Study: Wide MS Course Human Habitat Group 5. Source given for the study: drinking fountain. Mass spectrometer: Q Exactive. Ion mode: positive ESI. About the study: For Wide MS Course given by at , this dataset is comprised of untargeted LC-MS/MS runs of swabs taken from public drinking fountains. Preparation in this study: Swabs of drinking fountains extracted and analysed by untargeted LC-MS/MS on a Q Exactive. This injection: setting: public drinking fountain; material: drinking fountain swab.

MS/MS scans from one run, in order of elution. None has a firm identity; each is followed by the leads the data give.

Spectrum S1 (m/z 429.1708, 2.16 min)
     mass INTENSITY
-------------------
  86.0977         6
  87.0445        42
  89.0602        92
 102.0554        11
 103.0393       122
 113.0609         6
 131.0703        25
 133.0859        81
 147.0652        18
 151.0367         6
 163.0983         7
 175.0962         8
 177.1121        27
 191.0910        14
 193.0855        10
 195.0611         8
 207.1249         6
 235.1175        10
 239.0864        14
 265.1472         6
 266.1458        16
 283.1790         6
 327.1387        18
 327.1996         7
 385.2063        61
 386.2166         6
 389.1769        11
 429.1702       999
Fragments with one fitting formula: 163.0983 C8H11N4+, 131.0703 C6H11O3+, 103.0393 C4H7O3+, 102.0554 C4H8NO2+, 89.0602 C4H9O2+, 87.0445 C4H7O2+. Often a marker: 89.0602 (polyethylene glycol unit); isomers are possible.

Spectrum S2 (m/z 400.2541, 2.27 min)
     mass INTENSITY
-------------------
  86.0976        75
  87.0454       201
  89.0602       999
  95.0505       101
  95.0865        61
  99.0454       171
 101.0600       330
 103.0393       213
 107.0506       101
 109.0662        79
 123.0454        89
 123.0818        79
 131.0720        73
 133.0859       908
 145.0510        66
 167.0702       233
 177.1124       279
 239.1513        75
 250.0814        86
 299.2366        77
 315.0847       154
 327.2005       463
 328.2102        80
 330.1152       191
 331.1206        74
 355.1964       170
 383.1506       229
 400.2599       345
Likely formula C17H34O9 ([M+NH4]+, ion C17H38NO9+). This scan alone may not settle the call. Confidence 0.76.
Peak formulas, by exact mass: m/z 89.0602 C4H9O2+ | m/z 95.0865 C7H11+ | m/z 101.0600 C5H9O2+ | m/z 103.0393 C4H7O3+ | m/z 167.0702 C9H11O3+ | m/z 177.1124 C8H17O4+ | m/z 327.2005 C14H31O8+ (C3H7NO lost) | m/z 355.1964 C15H31O9+ (C2H7N lost)
Ranked candidates for C17H34O9 [M+NH4]+: CCOC(=O)CCOCCOCCOCCOCCOCCOCCO: 18% | OCCOCCOCCOCCOCCOCCOCCOCC1CO1: 8% | not listed: 74%

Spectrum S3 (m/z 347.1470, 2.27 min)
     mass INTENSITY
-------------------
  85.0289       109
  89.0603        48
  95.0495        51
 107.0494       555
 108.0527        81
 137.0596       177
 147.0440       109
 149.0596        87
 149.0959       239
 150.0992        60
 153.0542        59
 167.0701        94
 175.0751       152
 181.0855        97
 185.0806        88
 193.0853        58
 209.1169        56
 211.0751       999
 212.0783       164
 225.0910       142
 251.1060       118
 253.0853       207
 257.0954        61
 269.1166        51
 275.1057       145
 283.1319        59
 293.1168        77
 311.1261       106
Tentatively Oc1ccc2cc1-c1cc(ccc1O)CC(O)C(O)CC(O)C(O)C2 or a related isomer (C19H22O6, [M+H]+). Confidence 0.51.
Peak formulas, by exact mass: m/z 85.0289 C4H5O2+ | m/z 89.0603 C4H9O2+ | m/z 95.0495 C6H7O+ | m/z 107.0494 C7H7O+ | m/z 137.0596 C8H9O2+ | m/z 147.0440 C9H7O2+ | m/z 149.0596 C9H9O2+ | m/z 149.0959 C10H13O+ | m/z 153.0542 C8H9O3+ | m/z 167.0701 C9H11O3+ | m/z 175.0751 C11H11O2+ | m/z 181.0855 C10H13O3+ | m/z 185.0806 C9H13O4+ | m/z 193.0853 C11H13O3+ | m/z 209.1169 C12H17O3+ | m/z 211.0751 C14H11O2+ | m/z 225.0910 C15H13O2+ | m/z 251.1060 C17H15O2+ (C2H8O4 lost) | m/z 253.0853 C16H13O3+ (C3H10O3 lost) | m/z 257.0954 C19H13O+ (H10O5 lost) | m/z 269.1166 C17H17O3+ (C2H6O3 lost) | m/z 293.1168 C19H17O3+ (3 H2O lost)
Ranked candidates for C19H22O6 [M+H]+: Oc1ccc2cc1-c1cc(ccc1O)CC(O)C(O)CC(O)C(O)C2: 35% | Oc1ccc2cc1-c1cc(ccc1O)CC(O)C(O)C(O)CC(O)C2: 10% | not listed: 55%

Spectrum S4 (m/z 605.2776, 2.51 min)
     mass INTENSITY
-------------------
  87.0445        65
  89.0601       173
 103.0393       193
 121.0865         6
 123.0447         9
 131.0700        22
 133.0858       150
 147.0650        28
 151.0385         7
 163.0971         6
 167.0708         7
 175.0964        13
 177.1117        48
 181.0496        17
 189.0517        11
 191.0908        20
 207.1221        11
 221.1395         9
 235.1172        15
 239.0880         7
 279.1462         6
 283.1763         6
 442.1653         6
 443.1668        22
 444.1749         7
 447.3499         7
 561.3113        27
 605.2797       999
Fragments with one fitting formula: 103.0393 C4H7O3+, 89.0601 C4H9O2+, 87.0445 C4H7O2+. Often a marker: 89.0601 (polyethylene glycol unit); isomers are possible.

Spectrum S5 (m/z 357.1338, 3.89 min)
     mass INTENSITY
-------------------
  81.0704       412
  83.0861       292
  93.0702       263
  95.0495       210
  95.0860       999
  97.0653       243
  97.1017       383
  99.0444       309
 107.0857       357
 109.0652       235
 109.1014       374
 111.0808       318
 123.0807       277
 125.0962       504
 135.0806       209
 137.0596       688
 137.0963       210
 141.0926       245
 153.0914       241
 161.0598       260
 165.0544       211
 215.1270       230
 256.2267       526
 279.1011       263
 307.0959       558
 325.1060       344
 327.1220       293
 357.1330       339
Likely formula C20H20O6 ([M+H]+, ion C20H21O6+). Confidence 0.73.
Peak formulas, by exact mass: m/z 81.0704 C6H9+ | m/z 83.0861 C6H11+ | m/z 93.0702 C7H9+ | m/z 95.0495 C6H7O+ | m/z 95.0860 C7H11+ | m/z 97.0653 C6H9O+ | m/z 97.1017 C7H13+ | m/z 99.0444 C5H7O2+ | m/z 107.0857 C8H11+ | m/z 109.0652 C7H9O+ | m/z 109.1014 C8H13+ | m/z 111.0808 C7H11O+ | m/z 123.0807 C8H11O+ | m/z 125.0962 C8H13O+ | m/z 135.0806 C9H11O+ | m/z 137.0596 C8H9O2+ | m/z 137.0963 C9H13O+ | m/z 153.0914 C9H13O2+ | m/z 161.0598 C10H9O2+ | m/z 165.0544 C9H9O3+ | m/z 279.1011 C18H15O3+ (C2H6O3 lost) | m/z 307.0959 C19H15O4+ (CH6O2 lost) | m/z 327.1220 C19H19O5+ (CH2O lost) | m/z 357.1330 C20H21O6+ (precursor)
Ranked candidates for C20H20O6 [M+H]+: Pluviatilol, COc1cc(C2OCC3C(c4ccc5c(c4)OCO5)OCC23)ccc1O: 21% | Conidendrin, COc1cc(C2c3cc(O)c(OC)cc3CC3C(=O)OCC32)ccc1O: 18% | Balanophonin, COc1cc(C2Oc3c(OC)cc(C=CC=O)cc3C2CO)ccc1O: 9% | Pluviatolide, COc1cc(CC2C(=O)OCC2Cc2ccc3c(c2)OCO3)ccc1O: 5% | Cubebin, OC1OCC(Cc2ccc3c(c2)OCO3)C1Cc1ccc2c(c1)OCO2: 4% | not listed: 43%

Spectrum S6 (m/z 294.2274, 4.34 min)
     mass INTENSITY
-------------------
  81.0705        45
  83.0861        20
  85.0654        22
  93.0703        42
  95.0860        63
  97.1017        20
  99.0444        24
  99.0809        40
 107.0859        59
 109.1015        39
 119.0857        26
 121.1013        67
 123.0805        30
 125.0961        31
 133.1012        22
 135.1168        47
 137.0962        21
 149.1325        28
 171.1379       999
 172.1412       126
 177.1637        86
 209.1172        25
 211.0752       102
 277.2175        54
Likely formula C14H28O5 ([M+NH4]+, ion C14H32NO5+). Some main peaks are unassigned, so the spectrum may be mixed.

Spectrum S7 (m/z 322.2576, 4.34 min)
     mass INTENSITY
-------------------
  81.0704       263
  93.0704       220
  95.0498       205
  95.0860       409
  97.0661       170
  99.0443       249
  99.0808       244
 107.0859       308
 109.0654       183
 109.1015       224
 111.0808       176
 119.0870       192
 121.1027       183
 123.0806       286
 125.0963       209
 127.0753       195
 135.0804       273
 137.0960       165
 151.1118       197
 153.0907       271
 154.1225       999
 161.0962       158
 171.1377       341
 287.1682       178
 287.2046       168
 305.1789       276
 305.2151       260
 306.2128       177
Formula candidates: C16H36NO5+, score 0.31. Fragments with one fitting formula: 111.0808 C7H11O+, 109.1015 C8H13+, 109.0654 C7H9O+, 107.0859 C8H11+, 99.0808 C6H11O+, 99.0443 C5H7O2+, 95.0860 C7H11+, 95.0498 C6H7O+, 93.0704 C7H9+, 81.0704 C6H9+.

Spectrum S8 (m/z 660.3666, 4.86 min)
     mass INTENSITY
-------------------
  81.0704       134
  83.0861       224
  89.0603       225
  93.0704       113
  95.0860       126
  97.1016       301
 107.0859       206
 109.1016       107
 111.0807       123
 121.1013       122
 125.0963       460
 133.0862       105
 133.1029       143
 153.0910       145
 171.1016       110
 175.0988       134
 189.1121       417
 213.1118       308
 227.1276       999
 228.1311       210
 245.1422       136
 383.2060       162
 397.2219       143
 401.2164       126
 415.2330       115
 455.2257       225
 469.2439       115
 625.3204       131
Fragments with one fitting formula: 171.1016 C9H15O3+, 125.0963 C8H13O+, 121.1013 C9H13+, 111.0807 C7H11O+, 109.1016 C8H13+, 107.0859 C8H11+, 97.1016 C7H13+, 95.0860 C7H11+, 93.0704 C7H9+, 89.0603 C4H9O2+, 83.0861 C6H11+, 81.0704 C6H9+. Often a marker: 89.0603 (polyethylene glycol unit); isomers are possible.

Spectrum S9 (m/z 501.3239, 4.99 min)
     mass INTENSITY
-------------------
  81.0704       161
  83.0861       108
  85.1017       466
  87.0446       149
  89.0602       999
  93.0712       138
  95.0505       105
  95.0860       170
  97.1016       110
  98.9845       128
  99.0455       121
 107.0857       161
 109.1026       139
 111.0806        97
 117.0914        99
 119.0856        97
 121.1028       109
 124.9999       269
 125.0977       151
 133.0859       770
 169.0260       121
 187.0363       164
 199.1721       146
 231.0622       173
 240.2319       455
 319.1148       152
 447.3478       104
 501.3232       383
Fragments with one fitting formula: 119.0856 C9H11+, 117.0914 C6H13O2+, 111.0806 C7H11O+, 107.0857 C8H11+, 97.1016 C7H13+, 95.0860 C7H11+, 89.0602 C4H9O2+, 87.0446 C4H7O2+, 85.1017 C6H13+, 83.0861 C6H11+, 81.0704 C6H9+. Often a marker: 89.0602 (polyethylene glycol unit); isomers are possible.

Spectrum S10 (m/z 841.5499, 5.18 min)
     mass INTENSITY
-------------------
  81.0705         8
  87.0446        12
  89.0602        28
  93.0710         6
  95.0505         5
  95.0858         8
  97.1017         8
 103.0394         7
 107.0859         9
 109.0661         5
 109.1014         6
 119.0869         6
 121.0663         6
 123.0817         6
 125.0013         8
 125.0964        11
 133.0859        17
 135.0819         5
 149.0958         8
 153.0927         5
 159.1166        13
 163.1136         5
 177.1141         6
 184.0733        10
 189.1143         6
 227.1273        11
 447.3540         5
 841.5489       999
Fragments with one fitting formula: 159.1166 C12H15+, 125.0964 C8H13O+, 109.1014 C8H13+, 107.0859 C8H11+, 103.0394 C4H7O3+, 97.1017 C7H13+, 95.0858 C7H11+, 89.0602 C4H9O2+, 87.0446 C4H7O2+, 81.0705 C6H9+. Often a marker: 89.0602 (polyethylene glycol unit); isomers are possible.

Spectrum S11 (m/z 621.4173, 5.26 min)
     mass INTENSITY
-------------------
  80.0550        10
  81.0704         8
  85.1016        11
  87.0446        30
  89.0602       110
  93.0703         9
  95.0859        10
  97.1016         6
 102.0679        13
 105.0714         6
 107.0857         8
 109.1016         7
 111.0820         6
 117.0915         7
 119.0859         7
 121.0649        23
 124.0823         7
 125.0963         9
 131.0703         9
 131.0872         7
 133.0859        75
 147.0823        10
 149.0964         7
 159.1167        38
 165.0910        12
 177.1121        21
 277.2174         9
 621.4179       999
Tentatively CCCCCCCCCCOCCOCCOCCOCCOCCOCCOCCOCCOCCOCCO or a related isomer (C30H62O11, [M+Na]+). Likely class: Organooxygen compounds. This ion alone may not settle the call. Confidence 0.56.
Peak formulas, by exact mass: m/z 81.0704 C6H9+ | m/z 85.1016 C6H13+ | m/z 87.0446 C4H7O2+ | m/z 89.0602 C4H9O2+ | m/z 93.0703 C7H9+ | m/z 95.0859 C7H11+ | m/z 97.1016 C7H13+ | m/z 107.0857 C8H11+ | m/z 109.1016 C8H13+ | m/z 117.0915 C6H13O2+ | m/z 119.0859 C9H11+ | m/z 121.0649 C8H9O+ | m/z 125.0963 C8H13O+ | m/z 131.0703 C6H11O3+ | m/z 149.0964 C10H13O+ | m/z 159.1167 C12H15+ | m/z 165.0910 C10H13O2+ | m/z 177.1121 C8H17O4+ | m/z 277.2174 C18H29O2+ | m/z 621.4179 C30H62NaO11+ (precursor)

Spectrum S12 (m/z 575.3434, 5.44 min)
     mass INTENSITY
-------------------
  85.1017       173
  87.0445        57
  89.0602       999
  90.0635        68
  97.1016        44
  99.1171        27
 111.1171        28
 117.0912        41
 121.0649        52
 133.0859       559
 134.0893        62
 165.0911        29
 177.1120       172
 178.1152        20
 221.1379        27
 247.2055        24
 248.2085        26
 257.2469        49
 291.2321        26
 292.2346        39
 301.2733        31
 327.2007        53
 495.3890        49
Tentatively CCCCCCCCCCCCOCCOCCOCCOCCOCCOCCOCCOS(=O)(=O)O or a related isomer (C26H54O11S, [M+H]+). Confidence 0.60.
Peak formulas, by exact mass: m/z 85.1017 C6H13+ | m/z 87.0445 C4H7O2+ | m/z 89.0602 C4H9O2+ | m/z 97.1016 C7H13+ | m/z 117.0912 C6H13O2+ | m/z 121.0649 C8H9O+ | m/z 177.1120 C8H17O4+ | m/z 257.2469 C16H33O2+ | m/z 327.2007 C14H31O8+ | m/z 495.3890 C26H55O8+ (SO3 lost)
Ranked candidates for C26H54O11S [M+H]+: CCCCCCCCCCCCOCCOCCOCCOCCOCCOCCOCCOS(=O)(=O)O: 60% | not listed: 40%

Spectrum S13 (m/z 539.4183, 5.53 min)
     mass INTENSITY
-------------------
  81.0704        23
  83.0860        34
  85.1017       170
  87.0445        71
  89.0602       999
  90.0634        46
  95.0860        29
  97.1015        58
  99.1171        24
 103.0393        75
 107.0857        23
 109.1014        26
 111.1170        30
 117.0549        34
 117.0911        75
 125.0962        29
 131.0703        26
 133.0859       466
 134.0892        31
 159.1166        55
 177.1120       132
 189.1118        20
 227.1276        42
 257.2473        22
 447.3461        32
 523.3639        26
Formula candidates: C27H60N2O6P+, score 0.34. Fragments with one fitting formula: 159.1166 C12H15+, 117.0911 C6H13O2+, 103.0393 C4H7O3+, 97.1015 C7H13+, 89.0602 C4H9O2+, 87.0445 C4H7O2+, 85.1017 C6H13+. Often a marker: 89.0602 (polyethylene glycol unit); isomers are possible.

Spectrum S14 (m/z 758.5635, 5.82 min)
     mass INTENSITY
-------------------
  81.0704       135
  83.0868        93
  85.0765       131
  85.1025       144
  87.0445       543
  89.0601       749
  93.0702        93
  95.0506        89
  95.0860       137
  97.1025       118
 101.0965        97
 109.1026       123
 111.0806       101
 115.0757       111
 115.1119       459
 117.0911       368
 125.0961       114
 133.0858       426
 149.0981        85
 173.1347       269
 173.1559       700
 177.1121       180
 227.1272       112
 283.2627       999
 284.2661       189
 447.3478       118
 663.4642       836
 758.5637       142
Likely formula C38H76O13 ([M+NH4]+, ion C38H80NO13+). This scan alone may not settle the call. Confidence 0.88.
Peak formulas, by exact mass: m/z 81.0704 C6H9+ | m/z 87.0445 C4H7O2+ | m/z 89.0601 C4H9O2+ | m/z 93.0702 C7H9+ | m/z 95.0860 C7H11+ | m/z 101.0965 C6H13O+ | m/z 111.0806 C7H11O+ | m/z 115.0757 C6H11O2+ | m/z 115.1119 C7H15O+ | m/z 117.0911 C6H13O2+ | m/z 125.0961 C8H13O+ | m/z 177.1121 C8H17O4+ | m/z 227.1272 C12H19O4+ | m/z 283.2627 C18H35O2+ | m/z 758.5637 C38H80NO13+ (precursor)
Ranked candidates for C38H76O13 [M+NH4]+: CCCCCCCCCCCCCCCC(=O)OCCOCCOCCOCCOCCOCCOCCOCCOCCOCCOCCO: 30% | not listed: 70%

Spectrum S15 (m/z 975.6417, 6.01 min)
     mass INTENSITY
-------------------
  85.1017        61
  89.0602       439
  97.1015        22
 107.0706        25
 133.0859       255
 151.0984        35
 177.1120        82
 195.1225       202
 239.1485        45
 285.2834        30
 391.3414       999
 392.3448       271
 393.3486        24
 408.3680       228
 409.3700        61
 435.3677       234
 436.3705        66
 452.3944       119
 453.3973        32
Fragments with one fitting formula: 89.0602 C4H9O2+, 85.1017 C6H13+. Often a marker: 89.0602 (polyethylene glycol unit); isomers are possible.

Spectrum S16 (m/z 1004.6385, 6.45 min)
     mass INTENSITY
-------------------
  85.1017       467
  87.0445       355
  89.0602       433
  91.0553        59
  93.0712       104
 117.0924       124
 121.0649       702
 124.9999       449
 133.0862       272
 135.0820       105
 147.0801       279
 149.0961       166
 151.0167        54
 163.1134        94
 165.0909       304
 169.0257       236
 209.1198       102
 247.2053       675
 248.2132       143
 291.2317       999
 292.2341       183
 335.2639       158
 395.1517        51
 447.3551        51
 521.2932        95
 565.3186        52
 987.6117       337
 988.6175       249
Mass differences fit NH3 to 987.6117. Fragments with one fitting formula: 149.0961 C10H13O+, 121.0649 C8H9O+, 89.0602 C4H9O2+, 87.0445 C4H7O2+, 85.1017 C6H13+. Often a marker: 89.0602 (polyethylene glycol unit); isomers are possible.

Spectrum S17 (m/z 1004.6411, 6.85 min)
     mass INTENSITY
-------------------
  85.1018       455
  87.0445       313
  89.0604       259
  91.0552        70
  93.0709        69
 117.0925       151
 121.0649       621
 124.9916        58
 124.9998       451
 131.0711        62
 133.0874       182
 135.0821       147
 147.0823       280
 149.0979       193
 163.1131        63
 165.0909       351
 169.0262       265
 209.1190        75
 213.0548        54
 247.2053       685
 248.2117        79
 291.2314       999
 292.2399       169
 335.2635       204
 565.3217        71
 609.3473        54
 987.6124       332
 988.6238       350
Fragments with one fitting formula: 121.0649 C8H9O+, 89.0604 C4H9O2+, 87.0445 C4H7O2+, 85.1018 C6H13+. Often a marker: 89.0604 (polyethylene glycol unit); isomers are possible.
